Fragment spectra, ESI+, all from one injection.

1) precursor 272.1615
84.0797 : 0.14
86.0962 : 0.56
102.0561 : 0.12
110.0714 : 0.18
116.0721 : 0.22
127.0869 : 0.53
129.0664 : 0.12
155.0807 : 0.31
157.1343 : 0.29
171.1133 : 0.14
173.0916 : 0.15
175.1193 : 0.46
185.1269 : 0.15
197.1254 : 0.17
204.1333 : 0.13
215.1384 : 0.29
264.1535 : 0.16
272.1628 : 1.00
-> Likely formula C12H21N3O4 ([M+H]+, ion C12H22N3O4+). A better scan would help confirm this. Confidence 0.77. RT = 1.6 min.
Assigned peaks: 272.1628 = C12H22N3O4+ (precursor); 215.1384 = C10H19N2O3+ (loss of C2H3NO); 204.1333 = C8H18N3O3+ (loss of C4H4O); 185.1269 = C9H17N2O2+ (loss of C3H5NO2); 173.0916 = C7H13N2O3+ (loss of C5H9NO); 171.1133 = C8H15N2O2+; 157.1343 = C8H17N2O+; 155.0807 = C7H11N2O2+; 129.0664 = C5H9N2O2+; 127.0869 = C6H11N2O+; 116.0721 = C5H10NO2+; 110.0714 = C5H8N3+; 102.0561 = C4H8NO2+; 86.0962 = C5H12N+; 84.0797 = C5H10N+

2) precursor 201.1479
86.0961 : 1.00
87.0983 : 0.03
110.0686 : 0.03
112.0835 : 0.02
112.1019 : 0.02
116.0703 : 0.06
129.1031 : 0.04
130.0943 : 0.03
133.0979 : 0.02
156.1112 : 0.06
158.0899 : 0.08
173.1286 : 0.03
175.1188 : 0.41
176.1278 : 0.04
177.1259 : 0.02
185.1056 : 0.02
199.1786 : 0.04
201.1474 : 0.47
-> No formula scored well. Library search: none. RT = 1.7 min

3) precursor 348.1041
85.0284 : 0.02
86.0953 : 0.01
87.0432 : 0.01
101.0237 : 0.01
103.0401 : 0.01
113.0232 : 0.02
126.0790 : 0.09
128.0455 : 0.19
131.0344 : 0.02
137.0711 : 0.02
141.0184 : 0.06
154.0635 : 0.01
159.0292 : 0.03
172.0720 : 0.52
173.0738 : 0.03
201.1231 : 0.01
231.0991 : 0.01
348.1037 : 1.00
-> Likely Cc1ncc([N+](=O)[O-])n1CCOC1OC(C(=O)O)C(O)C(O)C1O or a close isomer (C12H17N3O9, [M+H]+). Confidence 0.76. RT = 1.6 min.
Assigned peaks: 348.1037 = C12H18N3O9+ (precursor); 172.0720 = C6H10N3O3+; 159.0292 = C6H7O5+; 141.0184 = C6H5O4+; 131.0344 = C5H7O4+; 128.0455 = C4H6N3O2+; 85.0284 = C4H5O2+
Candidates for C12H17N3O9 [M+H]+, with the chance of each: 0.76 Cc1ncc([N+](=O)[O-])n1CCOC1OC(C(=O)O)C(O)C(O)C1O; 0.24 none of these

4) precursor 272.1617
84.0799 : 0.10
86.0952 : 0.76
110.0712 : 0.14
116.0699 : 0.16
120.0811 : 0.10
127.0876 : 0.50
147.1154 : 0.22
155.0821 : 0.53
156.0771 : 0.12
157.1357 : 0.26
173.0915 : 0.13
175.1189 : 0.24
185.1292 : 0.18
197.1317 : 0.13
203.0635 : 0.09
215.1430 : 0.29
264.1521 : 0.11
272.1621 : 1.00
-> Likely formula C12H21N3O4 ([M+H]+, ion C12H22N3O4+). A better scan would help confirm this. Confidence 0.77. RT = 1.6 min.
Assigned peaks: 272.1621 = C12H22N3O4+ (precursor); 185.1292 = C9H17N2O2+ (loss of C3H5NO2); 173.0915 = C7H13N2O3+ (loss of C5H9NO); 156.0771 = C6H10N3O2+; 155.0821 = C7H11N2O2+; 147.1154 = C11H15+; 127.0876 = C6H11N2O+; 120.0811 = C8H10N+; 116.0699 = C5H10NO2+; 110.0712 = C5H8N3+; 86.0952 = C5H12N+; 84.0799 = C5H10N+
Candidates for C12H21N3O4 [M+H]+, with the chance of each: 0.15 Gly-Pro-Val, CC(C)C(NC(=O)C1CCCN1C(=O)CN)C(=O)O; 0.85 none of these

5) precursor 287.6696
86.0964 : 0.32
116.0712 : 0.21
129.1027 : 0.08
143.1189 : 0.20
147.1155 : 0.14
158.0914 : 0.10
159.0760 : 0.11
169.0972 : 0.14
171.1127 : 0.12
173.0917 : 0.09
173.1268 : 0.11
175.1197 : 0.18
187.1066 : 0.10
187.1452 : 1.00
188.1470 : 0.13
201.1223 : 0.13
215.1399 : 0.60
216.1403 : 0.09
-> Low-mass fragments fit 86.0964 C5H12N+. No formula scored well. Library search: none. RT = 1.6 min

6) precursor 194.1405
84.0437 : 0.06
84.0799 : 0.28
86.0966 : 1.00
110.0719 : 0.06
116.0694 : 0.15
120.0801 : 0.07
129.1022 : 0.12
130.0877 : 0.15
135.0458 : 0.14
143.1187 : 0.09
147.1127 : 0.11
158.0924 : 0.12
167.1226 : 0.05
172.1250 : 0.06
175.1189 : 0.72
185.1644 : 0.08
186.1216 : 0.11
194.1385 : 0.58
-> Low-mass fragments fit 86.0966 C5H12N+. Ranked ion formulas (unconfirmed): C8H20NO4+, score 0.14. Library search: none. RT = 1.6 min

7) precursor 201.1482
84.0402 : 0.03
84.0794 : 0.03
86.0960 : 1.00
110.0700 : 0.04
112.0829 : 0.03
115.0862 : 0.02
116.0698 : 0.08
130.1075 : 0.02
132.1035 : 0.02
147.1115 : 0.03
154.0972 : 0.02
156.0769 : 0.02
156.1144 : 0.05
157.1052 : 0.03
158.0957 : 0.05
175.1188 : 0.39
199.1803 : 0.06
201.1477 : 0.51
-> No formula scored well. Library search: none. RT = 1.7 min

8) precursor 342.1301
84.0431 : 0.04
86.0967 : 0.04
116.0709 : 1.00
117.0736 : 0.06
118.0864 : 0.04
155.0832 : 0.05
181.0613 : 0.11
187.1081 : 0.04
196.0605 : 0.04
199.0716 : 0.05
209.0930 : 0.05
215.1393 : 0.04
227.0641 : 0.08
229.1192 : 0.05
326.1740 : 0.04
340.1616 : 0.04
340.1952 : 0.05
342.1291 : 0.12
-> Tentative composition C14H20N3O7+. Confidence 0.53. RT = 1.7 min.
Assigned peaks: 342.1291 = C14H20N3O7+ (precursor); 229.1192 = C10H17N2O4+; 227.0641 = C9H11N2O5+; 209.0930 = C10H13N2O3+; 199.0716 = C8H11N2O4+; 181.0613 = C8H9N2O3+; 116.0709 = C5H10NO2+; 84.0431 = C4H6NO+
Candidates, with the chance of each: 0.09 Glu-Asp-Pro, NC(CCC(=O)O)C(=O)NC(CC(=O)O)C(=O)N1CCCC1C(=O)O as [M+H-H2O]+; 0.03 O=C(O)CC(NC(=O)C1CCC(=O)N1)C(=O)N1CCCC1C(=O)O as [M+H]+ (in silico); 0.88 none of these

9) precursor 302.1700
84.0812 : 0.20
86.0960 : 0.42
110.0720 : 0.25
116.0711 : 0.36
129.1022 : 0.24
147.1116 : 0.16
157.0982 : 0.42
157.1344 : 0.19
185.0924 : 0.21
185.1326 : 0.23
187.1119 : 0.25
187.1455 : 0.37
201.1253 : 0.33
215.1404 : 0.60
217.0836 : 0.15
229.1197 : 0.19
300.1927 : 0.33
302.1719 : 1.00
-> Likely formula C13H23N3O5 ([M+H]+, ion C13H24N3O5+). Confidence 0.82. RT = 1.6 min.
Assigned peaks: 302.1719 = C13H24N3O5+ (precursor); 229.1197 = C10H17N2O4+ (loss of C3H7NO); 215.1404 = C10H19N2O3+ (loss of C3H5NO2); 187.1455 = C9H19N2O2+; 185.0924 = C8H13N2O3+; 157.1344 = C8H17N2O+; 157.0982 = C7H13N2O2+; 147.1116 = C6H15N2O2+; 129.1022 = C6H13N2O+; 116.0711 = C5H10NO2+; 110.0720 = C5H8N3+; 86.0960 = C5H12N+; 84.0812 = C5H10N+

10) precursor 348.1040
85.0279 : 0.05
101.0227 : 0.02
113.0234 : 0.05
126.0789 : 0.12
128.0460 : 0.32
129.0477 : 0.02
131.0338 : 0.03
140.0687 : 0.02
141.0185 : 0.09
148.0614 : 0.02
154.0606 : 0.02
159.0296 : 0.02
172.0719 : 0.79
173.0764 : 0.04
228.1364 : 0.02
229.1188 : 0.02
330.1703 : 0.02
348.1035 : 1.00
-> Likely Cc1ncc([N+](=O)[O-])n1CCOC1OC(C(=O)O)C(O)C(O)C1O or a close isomer (C12H17N3O9, [M+H]+). Class: Organooxygen compounds. Confidence 0.76. RT = 1.5 min.
Assigned peaks: 348.1035 = C12H18N3O9+ (precursor); 172.0719 = C6H10N3O3+; 141.0185 = C6H5O4+; 128.0460 = C4H6N3O2+; 113.0234 = C5H5O3+; 85.0279 = C4H5O2+
Candidates for C12H17N3O9 [M+H]+, with the chance of each: 0.76 Cc1ncc([N+](=O)[O-])n1CCOC1OC(C(=O)O)C(O)C(O)C1O; 0.24 none of these

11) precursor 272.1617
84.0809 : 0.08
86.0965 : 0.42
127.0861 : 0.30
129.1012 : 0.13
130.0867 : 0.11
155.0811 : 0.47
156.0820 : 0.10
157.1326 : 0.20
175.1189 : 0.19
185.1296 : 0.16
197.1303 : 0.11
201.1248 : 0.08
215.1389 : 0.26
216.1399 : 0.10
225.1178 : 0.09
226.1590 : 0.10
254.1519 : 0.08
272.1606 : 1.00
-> Likely formula C12H21N3O4 ([M+H]+, ion C12H22N3O4+). A better scan would help confirm this. Confidence 0.73. RT = 1.6 min.
Assigned peaks: 272.1606 = C12H22N3O4+ (precursor); 254.1519 = C12H20N3O3+ (loss of H2O); 215.1389 = C10H19N2O3+ (loss of C2H3NO); 201.1248 = C9H17N2O3+ (loss of C3H5NO); 197.1303 = C10H17N2O2+ (loss of C2H5NO2); 185.1296 = C9H17N2O2+ (loss of C3H5NO2); 157.1326 = C8H17N2O+; 155.0811 = C7H11N2O2+; 130.0867 = C6H12NO2+; 129.1012 = C6H13N2O+; 127.0861 = C6H11N2O+; 86.0965 = C5H12N+; 84.0809 = C5H10N+
Candidates for C12H21N3O4 [M+H]+, with the chance of each: 0.13 Gly-Pro-Val, CC(C)C(NC(=O)C1CCCN1C(=O)CN)C(=O)O; 0.87 none of these

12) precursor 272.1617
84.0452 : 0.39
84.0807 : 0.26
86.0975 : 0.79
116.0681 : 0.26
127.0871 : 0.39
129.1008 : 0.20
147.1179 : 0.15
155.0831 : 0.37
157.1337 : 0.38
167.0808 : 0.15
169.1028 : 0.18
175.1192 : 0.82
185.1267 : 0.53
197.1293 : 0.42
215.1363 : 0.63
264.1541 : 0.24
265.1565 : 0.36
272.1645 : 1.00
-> Precursor loses C2H5NO2 to 197.1293. Low-mass fragments fit 86.0975 C5H12N+, 84.0807 C5H10N+, 84.0452 C4H6NO+. No formula scored well. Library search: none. RT = 1.6 min

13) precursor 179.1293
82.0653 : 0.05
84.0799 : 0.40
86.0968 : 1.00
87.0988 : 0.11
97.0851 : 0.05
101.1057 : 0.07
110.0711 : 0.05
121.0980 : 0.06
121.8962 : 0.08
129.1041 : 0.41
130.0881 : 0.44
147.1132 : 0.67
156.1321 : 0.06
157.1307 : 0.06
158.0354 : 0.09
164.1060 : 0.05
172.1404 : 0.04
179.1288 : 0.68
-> Low-mass fragments fit 101.1057 C5H13N2+, 86.0968 C5H12N+, 84.0799 C5H10N+. No formula scored well. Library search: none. RT = 1.6 min

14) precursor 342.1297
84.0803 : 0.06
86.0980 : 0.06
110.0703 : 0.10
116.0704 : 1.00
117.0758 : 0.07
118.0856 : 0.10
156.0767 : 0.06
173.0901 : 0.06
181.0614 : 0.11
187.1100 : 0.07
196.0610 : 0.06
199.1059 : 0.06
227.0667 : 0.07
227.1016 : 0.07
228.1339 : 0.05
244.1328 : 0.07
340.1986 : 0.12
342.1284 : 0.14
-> Tentative composition C14H20N3O7+. Confidence 0.53. RT = 1.6 min.
Assigned peaks: 342.1284 = C14H20N3O7+ (precursor); 228.1339 = C10H18N3O3+; 227.1016 = C10H15N2O4+; 227.0667 = C9H11N2O5+; 199.1059 = C9H15N2O3+; 196.0610 = C9H10NO4+; 181.0614 = C8H9N2O3+; 173.0901 = C7H13N2O3+; 156.0767 = C6H10N3O2+; 118.0856 = C5H12NO2+; 116.0704 = C5H10NO2+; 110.0703 = C5H8N3+; 86.0980 = C5H12N+; 84.0803 = C5H10N+
Candidates, with the chance of each: 0.09 Glu-Asp-Pro, NC(CCC(=O)O)C(=O)NC(CC(=O)O)C(=O)N1CCCC1C(=O)O as [M+H-H2O]+; 0.03 O=C(O)CC(NC(=O)C1CCC(=O)N1)C(=O)N1CCCC1C(=O)O as [M+H]+ (in silico); 0.88 none of these

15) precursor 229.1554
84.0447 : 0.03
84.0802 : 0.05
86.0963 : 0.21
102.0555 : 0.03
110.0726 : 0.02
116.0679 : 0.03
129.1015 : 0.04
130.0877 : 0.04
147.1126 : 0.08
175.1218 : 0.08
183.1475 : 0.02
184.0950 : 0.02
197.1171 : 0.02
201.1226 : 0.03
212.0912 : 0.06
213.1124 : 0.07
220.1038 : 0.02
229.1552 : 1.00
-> Likely formula C11H20N2O3 ([M+H]+, ion C11H21N2O3+). A better scan would help confirm this. Confidence 0.73. RT = 1.6 min.
Assigned peaks: 229.1552 = C11H21N2O3+ (precursor); 201.1226 = C9H17N2O3+ (loss of C2H4); 184.0950 = C9H14NO3+ (loss of C2H7N); 183.1475 = C10H19N2O+ (loss of CH2O2); 175.1218 = C11H15N2+ (loss of 3 H2O); 147.1126 = C6H15N2O2+ (loss of C5H6O); 130.0877 = C6H12NO2+ (loss of C5H9NO); 129.1015 = C6H13N2O+; 102.0555 = C4H8NO2+; 86.0963 = C5H12N+; 84.0802 = C5H10N+; 84.0447 = C4H6NO+

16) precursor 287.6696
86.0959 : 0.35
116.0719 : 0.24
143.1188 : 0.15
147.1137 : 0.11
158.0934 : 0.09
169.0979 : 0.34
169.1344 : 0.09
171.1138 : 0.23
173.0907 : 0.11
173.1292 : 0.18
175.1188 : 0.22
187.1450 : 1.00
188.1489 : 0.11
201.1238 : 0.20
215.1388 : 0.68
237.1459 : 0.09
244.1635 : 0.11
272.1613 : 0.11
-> Low-mass fragments fit 86.0959 C5H12N+. No formula scored well. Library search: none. RT = 1.6 min

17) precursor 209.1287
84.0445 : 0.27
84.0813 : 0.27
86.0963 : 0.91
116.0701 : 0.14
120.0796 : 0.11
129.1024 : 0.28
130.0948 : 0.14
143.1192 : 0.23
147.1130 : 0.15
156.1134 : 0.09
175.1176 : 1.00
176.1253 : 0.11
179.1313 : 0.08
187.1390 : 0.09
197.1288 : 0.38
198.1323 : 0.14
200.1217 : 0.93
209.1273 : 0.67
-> Tentative composition C11H17N2O2+. The call may need more than this one scan. Confidence 0.68. RT = 1.5 min.
Assigned peaks: 209.1273 = C11H17N2O2+ (precursor); 143.1192 = C7H15N2O+ (loss of C4H2O); 129.1024 = C6H13N2O+ (loss of C5H4O); 120.0796 = C8H10N+ (loss of C3H7NO2); 116.0701 = C5H10NO2+ (loss of C6H7N); 86.0963 = C5H12N+; 84.0813 = C5H10N+; 84.0445 = C4H6NO+

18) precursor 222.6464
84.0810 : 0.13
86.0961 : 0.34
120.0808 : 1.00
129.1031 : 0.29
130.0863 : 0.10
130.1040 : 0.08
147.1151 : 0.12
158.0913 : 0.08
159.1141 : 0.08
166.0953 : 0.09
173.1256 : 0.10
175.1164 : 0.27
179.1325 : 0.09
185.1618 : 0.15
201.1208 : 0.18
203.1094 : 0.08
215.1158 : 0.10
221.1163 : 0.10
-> No formula scored well. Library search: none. RT = 1.6 min

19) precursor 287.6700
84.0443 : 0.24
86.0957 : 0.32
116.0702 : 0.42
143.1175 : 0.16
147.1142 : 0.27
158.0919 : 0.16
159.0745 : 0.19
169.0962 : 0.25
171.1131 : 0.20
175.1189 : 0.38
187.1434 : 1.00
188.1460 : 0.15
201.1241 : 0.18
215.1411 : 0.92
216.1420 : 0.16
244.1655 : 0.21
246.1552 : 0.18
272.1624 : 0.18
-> Low-mass fragments fit 86.0957 C5H12N+. No formula scored well. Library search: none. RT = 1.7 min

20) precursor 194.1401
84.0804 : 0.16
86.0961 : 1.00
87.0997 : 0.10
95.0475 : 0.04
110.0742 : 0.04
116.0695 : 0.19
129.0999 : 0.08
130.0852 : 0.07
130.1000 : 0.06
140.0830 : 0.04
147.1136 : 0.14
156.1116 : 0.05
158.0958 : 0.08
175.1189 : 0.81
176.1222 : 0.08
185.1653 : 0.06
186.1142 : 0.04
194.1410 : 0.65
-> Low-mass fragments fit 86.0961 C5H12N+. Ranked ion formulas (unconfirmed): C8H20NO4+, score 0.19. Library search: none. RT = 1.6 min

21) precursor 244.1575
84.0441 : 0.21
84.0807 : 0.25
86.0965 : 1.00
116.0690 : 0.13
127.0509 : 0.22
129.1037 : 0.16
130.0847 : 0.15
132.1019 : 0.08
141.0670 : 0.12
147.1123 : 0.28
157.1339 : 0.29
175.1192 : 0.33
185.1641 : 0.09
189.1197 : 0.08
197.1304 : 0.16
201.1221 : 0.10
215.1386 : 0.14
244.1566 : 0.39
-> Low-mass fragments fit 86.0965 C5H12N+, 84.0807 C5H10N+. No formula scored well. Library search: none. RT = 1.6 min

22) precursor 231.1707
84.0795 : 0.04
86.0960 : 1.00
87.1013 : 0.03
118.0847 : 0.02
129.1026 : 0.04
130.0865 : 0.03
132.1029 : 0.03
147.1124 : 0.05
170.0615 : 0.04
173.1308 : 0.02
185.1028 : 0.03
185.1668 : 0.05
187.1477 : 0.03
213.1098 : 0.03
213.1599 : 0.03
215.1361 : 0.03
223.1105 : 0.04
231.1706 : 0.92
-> Likely formula C11H22N2O3 ([M+H]+, ion C11H23N2O3+). Confidence 0.97. RT = 1.7 min.
Assigned peaks: 231.1706 = C11H23N2O3+ (precursor); 147.1124 = C6H15N2O2+ (loss of C5H8O); 129.1026 = C6H13N2O+; 86.0960 = C5H12N+
Candidates for C11H22N2O3 [M+H]+, with the chance of each: 0.06 CCCCNCC(=O)NC(C(=O)O)C(C)C; 0.04 Leucylvaline, CC(C)CC(N)C(=O)NC(C(=O)O)C(C)C; 0.90 none of these

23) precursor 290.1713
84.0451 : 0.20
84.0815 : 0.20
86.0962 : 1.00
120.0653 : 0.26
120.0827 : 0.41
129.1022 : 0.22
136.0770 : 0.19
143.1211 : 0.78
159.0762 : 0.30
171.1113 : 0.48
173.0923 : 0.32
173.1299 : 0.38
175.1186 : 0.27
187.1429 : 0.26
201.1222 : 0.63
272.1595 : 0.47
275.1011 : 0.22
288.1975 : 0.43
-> Tentative composition C12H24N3O5+. Confidence 0.57. RT = 1.6 min.
Assigned peaks: 272.1595 = C12H22N3O4+ (loss of H2O); 201.1222 = C9H17N2O3+ (loss of C3H7NO2); 187.1429 = C9H19N2O2+; 173.1299 = C8H17N2O2+; 173.0923 = C7H13N2O3+; 171.1113 = C8H15N2O2+; 159.0762 = C6H11N2O3+; 136.0770 = C8H10NO+; 129.1022 = C6H13N2O+; 120.0653 = C4H10NO3+; 86.0962 = C5H12N+; 84.0815 = C5H10N+; 84.0451 = C4H6NO+
Candidates for C12H23N3O5 [M+H]+, with the chance of each: 0.21 Gly-Ile-Thr, CCC(C)C(NC(=O)CN)C(=O)NC(C(=O)O)C(C)O; 0.11 Leu-Gly-Thr, CC(C)CC(N)C(=O)NCC(=O)NC(C(=O)O)C(C)O; 0.04 Gly-Leu-Thr, CC(C)CC(NC(=O)CN)C(=O)NC(C(=O)O)C(C)O; 0.04 Ile-Gly-Thr, CCC(C)C(N)C(=O)NCC(=O)NC(C(=O)O)C(C)O; 0.04 Ala-Val-Thr, CC(N)C(=O)NC(C(=O)NC(C(=O)O)C(C)O)C(C)C; 0.56 none of these

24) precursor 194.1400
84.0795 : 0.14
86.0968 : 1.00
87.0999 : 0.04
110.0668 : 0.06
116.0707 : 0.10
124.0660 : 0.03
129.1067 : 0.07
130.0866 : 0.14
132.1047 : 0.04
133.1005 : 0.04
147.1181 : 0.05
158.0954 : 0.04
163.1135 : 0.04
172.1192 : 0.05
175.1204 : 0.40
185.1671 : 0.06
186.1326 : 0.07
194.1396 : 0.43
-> Low-mass fragments fit 86.0968 C5H12N+. Ranked ion formulas (unconfirmed): C8H20NO4+, score 0.19. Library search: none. RT = 1.6 min

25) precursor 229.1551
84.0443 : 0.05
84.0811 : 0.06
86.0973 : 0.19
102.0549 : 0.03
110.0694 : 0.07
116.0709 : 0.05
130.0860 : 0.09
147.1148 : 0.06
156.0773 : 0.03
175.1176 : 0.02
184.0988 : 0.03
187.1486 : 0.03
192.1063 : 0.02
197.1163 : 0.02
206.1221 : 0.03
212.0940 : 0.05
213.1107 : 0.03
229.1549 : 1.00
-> Likely formula C11H20N2O3 ([M+H]+, ion C11H21N2O3+). A better scan would help confirm this. Confidence 0.73. RT = 1.6 min.
Assigned peaks: 229.1549 = C11H21N2O3+ (precursor); 130.0860 = C6H12NO2+ (loss of C5H9NO); 116.0709 = C5H10NO2+; 102.0549 = C4H8NO2+; 86.0973 = C5H12N+; 84.0811 = C5H10N+; 84.0443 = C4H6NO+

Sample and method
Organism or sample type: Mus musculus
MS platform: maXis
Preparation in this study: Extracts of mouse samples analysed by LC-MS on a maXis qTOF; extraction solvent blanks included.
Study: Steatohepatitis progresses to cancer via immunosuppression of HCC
